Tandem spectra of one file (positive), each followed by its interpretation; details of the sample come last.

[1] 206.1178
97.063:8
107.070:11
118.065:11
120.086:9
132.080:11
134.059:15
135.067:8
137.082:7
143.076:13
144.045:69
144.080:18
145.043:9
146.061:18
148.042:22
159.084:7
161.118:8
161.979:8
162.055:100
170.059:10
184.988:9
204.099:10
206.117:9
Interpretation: Ion C12H16NO2+, likely [M+H]+ of C12H15NO2; structure open. tR 52 s.

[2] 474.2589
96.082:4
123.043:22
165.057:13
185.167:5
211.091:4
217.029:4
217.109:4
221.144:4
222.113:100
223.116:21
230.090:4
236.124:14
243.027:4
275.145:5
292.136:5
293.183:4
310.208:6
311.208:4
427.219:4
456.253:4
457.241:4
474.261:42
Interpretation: Fragments: 236.124 C8H18N3O5+, 222.113 C12H16NO3+. Tentatively Di-dihydrocaffeoyl spermidine, O=C(CCc1ccc(O)c(O)c1)NCCCCNCCCNC(=O)CCc1ccc(O)c(O)c1 or a related isomer (C25H35N3O6, [M+H]+). tR 186 s.
Possible structures for C25H35N3O6 [M+H]+ (probability): Di-dihydrocaffeoyl spermidine, O=C(CCc1ccc(O)c(O)c1)NCCCCNCCCNC(=O)CCc1ccc(O)c(O)c1 23%; none of these 77%

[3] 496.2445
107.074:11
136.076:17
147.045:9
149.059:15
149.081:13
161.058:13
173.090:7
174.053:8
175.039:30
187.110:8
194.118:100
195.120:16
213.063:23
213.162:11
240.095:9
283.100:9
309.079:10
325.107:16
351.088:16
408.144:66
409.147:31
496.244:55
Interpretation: Ion C27H34N3O6+, likely [M+H]+ of C27H33N3O6; structure open. This scan alone may not settle the call. tR 226 s.
Possible structures for C27H33N3O6 [M+H]+ (probability): COc1ccc2cc1Oc1cc(cc(OC)c1O)C=CC(=O)NCCCCNCCCNC(=O)C=C2 6%; COc1cc2ccc1Oc1cc(cc(OC)c1O)C=CC(=O)NCCCCNCCCNC(=O)C=C2 (in silico) 4%; COc1c2ccc(c1OC)Oc1cc(ccc1O)C=CC(=O)NCCCNCCCCNC(=O)C=C2 3%; none of these 87%

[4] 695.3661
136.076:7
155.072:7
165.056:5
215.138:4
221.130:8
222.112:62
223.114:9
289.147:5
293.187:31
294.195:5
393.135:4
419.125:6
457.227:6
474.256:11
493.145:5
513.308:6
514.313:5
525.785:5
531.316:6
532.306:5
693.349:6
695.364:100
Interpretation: Ion C37H51N4O9+, likely [M+H]+ of C37H50N4O9; structure open. tR 238 s.
Possible structures for C37H50N4O9 [M+H]+ (probability): NCCCN(CCCCN(CCCNC(=O)CCc1ccc(O)c(O)c1)C(=O)CCc1ccc(O)c(O)c1)C(=O)CCc1ccc(O)c(O)c1 27%; O=C(CCc1ccc(O)c(O)c1)NCCCNCCCCN(CCCNC(=O)CCc1ccc(O)c(O)c1)C(=O)CCc1ccc(O)c(O)c1 (in silico) 11%; none of these 62%

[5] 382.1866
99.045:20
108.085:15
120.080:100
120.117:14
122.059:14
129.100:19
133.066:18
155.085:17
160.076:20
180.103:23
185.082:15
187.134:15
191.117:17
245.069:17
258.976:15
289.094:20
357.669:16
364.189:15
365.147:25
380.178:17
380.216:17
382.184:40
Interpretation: Not annotated. tR 259 s.

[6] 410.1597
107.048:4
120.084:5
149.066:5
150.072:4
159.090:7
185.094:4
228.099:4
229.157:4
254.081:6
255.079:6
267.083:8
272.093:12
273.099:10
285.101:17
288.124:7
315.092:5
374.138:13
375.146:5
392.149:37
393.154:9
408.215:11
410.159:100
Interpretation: Losses from the precursor: H2O to 392.149, 2 H2O to 374.138. Fragments: 392.149 C23H22NO5+, 374.138 C23H20NO4+, 272.093 C15H14NO4+. Tentative composition C23H24NO6+. tR 272 s.

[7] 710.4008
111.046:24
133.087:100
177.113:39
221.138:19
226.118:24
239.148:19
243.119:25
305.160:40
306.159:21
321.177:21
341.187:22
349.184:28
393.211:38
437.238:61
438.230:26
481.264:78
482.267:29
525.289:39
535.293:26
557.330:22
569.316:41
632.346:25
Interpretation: Candidate ion formulas, none certain: C37H61NO10P+ 0.10. tR 304 s.

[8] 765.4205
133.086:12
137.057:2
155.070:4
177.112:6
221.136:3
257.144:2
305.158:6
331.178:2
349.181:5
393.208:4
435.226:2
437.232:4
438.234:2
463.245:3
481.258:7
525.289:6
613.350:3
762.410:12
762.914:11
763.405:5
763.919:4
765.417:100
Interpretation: Tentative composition C37H65O16+. This scan alone may not settle the call. tR 310 s.
Possible structures for C37H64O16 [M+H]+ (probability): O=C(O)CCCCC(=O)OCCOCCOCCOCCOCCOCCOCCOCCOCCOCCOCCOCCOCc1ccccc1 10%; none of these 90%

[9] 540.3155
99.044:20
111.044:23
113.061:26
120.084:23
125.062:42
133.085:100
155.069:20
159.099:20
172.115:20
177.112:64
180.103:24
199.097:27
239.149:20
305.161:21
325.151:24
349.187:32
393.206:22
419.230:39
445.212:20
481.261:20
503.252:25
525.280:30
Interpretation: Fragments with one fitting formula: 113.061 C6H9O2+. tR 318 s.

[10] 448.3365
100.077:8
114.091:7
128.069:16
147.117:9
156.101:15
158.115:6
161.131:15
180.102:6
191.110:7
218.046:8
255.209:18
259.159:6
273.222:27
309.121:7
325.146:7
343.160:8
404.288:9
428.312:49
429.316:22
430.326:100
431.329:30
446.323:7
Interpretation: Losses from the precursor: H2O to 430.326. Tentative composition C27H46NO4+. This scan alone may not settle the call. tR 334 s.

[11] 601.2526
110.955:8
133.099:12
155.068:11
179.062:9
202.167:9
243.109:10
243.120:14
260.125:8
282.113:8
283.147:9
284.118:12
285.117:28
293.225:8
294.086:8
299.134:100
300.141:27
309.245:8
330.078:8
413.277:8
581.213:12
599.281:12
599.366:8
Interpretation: Candidate ion formulas, none certain: C32H38N2NaO8+ 0.11. tR 424 s.

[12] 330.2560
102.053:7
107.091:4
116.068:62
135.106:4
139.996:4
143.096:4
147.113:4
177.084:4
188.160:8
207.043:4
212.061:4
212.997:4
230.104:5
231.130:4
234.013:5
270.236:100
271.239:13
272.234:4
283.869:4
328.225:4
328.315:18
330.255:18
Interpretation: Losses from the precursor: C2H4O2 to 270.236. Fragments with one fitting formula: 102.053 C4H8NO2+. tR 438 s.

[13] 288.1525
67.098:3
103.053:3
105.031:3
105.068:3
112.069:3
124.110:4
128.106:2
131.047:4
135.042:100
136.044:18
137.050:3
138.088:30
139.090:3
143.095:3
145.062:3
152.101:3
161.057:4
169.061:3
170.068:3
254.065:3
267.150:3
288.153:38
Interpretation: Assigned ions: 138.088 C6H13NNaO+, 135.042 C6H8NaO2+. Tentative composition C15H23NNaO3+. tR 448 s.

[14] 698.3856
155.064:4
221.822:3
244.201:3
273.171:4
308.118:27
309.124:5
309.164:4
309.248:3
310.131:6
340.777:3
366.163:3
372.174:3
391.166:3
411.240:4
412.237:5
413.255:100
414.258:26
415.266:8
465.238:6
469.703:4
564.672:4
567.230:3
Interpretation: Unassigned. tR 457 s.

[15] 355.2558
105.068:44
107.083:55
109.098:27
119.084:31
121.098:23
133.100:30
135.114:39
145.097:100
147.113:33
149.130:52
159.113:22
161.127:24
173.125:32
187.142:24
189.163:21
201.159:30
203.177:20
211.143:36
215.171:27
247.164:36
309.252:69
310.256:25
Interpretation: Losses from the precursor: CH2O2 to 309.252. Candidate ion formulas, none certain: C19H35N2O4+ 0.33. tR 473 s.

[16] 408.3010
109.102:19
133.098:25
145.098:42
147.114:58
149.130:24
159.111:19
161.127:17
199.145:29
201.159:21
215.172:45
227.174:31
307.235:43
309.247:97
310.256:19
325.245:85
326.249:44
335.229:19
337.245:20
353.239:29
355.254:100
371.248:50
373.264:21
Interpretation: Losses from the precursor: H2O + NH3 to 373.264. Fragments with one fitting formula: 109.102 C8H13+. tR 479 s.

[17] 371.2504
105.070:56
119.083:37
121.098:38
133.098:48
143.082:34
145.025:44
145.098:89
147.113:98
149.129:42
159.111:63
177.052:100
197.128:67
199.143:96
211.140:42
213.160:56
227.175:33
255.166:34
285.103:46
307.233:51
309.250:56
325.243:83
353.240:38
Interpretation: Losses from the precursor: H2O to 353.240, CH2O2 to 325.243, CH2O2 + H2O to 307.233. tR 480 s.

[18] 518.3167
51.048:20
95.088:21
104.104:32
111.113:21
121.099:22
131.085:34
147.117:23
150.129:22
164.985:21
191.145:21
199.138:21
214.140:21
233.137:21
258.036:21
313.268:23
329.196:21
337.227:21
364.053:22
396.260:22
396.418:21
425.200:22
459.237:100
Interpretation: Tentative composition C24H50NNaO7P+. This scan alone may not settle the call. tR 551 s.

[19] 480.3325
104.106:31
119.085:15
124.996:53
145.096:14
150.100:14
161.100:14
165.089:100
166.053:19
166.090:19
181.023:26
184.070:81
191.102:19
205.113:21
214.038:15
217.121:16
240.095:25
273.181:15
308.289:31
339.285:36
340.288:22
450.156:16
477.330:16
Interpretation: Fragments with one fitting formula: 104.106 C5H14NO+. Possible markers: 104.106 (choline). tR 569 s.

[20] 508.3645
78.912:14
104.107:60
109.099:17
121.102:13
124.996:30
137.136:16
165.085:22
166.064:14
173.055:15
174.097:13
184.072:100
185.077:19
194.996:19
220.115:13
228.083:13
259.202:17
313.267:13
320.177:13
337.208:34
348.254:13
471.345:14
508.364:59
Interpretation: Fragments with one fitting formula: 121.102 C9H13+, 104.107 C5H14NO+. Possible markers: 104.107 (choline). tR 578 s.

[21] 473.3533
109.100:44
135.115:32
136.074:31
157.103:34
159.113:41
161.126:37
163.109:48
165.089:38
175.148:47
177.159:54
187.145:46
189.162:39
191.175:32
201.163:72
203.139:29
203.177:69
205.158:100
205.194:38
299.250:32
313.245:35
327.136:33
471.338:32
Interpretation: No confident match or formula. tR 582 s.

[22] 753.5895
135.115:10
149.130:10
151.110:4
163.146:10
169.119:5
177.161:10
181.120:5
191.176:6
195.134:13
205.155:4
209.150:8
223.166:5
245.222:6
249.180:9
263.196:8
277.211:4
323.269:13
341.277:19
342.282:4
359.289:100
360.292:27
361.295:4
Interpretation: Candidate ion formulas, none certain: C43H82N2O6P+ 0.09. tR 597 s.

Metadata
Organism or sample type: Homo sapiens
Instrument: maXis
Study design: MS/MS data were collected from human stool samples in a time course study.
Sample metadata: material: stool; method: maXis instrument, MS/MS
Title: Human Stool Study from Human Stool
Keywords: Human, Time Course, Stool
Accession: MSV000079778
